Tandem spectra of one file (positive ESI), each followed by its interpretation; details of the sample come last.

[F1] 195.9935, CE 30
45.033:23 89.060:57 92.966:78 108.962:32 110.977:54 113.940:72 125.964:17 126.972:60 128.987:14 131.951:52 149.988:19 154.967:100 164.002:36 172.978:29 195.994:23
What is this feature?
Likely inorganic or metal-containing ion. Observed at 252 s.

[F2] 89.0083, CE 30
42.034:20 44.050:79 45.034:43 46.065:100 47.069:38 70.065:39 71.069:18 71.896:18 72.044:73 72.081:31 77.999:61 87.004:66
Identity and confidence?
No confident match or formula. The spectrum may be mixed. Observed at 253 s.

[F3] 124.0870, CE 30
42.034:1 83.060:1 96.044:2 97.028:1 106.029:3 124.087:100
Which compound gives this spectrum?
Ion formula probably C6H10N3+. A better scan would help confirm this. Observed at 251 s.

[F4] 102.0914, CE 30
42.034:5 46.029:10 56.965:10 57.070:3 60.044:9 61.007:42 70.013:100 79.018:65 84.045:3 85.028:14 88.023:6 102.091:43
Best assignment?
Ion formula probably C5H12NO+. Some main peaks are unassigned, so the spectrum may be mixed. The spectrum may be mixed. Observed at 252 s.

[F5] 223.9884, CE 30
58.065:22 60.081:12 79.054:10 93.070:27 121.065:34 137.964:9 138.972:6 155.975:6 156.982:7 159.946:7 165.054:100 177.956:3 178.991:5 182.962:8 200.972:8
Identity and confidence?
No annotation. The spectrum may be mixed. Observed at 252 s.

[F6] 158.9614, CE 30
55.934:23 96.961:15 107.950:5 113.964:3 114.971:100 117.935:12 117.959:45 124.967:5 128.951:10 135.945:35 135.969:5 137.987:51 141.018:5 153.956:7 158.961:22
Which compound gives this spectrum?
Likely inorganic or metal-containing ion. Observed at 252 s.

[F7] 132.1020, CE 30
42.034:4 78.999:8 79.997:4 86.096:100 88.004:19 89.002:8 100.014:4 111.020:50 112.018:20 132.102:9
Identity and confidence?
C6H14NO2+; most likely C6H13NO2 as [M+H]+. No structure assigned. Class: Carboxylic acids and derivatives. A better scan would help confirm this. Observed at 251 s.
Ranked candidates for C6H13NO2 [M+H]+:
  Leucine, CC(C)CC(N)C(=O)O 0.12
  Isoleucine, CCC(C)C(N)C(=O)O 0.06
  Norleucine, CCCCC(N)C(=O)O 0.04
  none of these 0.78
Annotated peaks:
  132.102 C6H14NO2+ precursor
  86.096 C5H12N+

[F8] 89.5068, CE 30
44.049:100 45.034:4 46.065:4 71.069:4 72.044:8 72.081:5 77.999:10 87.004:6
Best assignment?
Unknown. Observed at 251 s.

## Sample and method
Source: Lacticaseibacillus casei
Acquired on: Thermo Orbitrap Exploris 120
Medium: MRS
Time: 2 hours
Method: positive ion mode, reversed phase
Treatment: hydrogen peroxide oxidative stress
Dose: 1.5 mM
Genotype: wild type
Material: bacterial cells
Title: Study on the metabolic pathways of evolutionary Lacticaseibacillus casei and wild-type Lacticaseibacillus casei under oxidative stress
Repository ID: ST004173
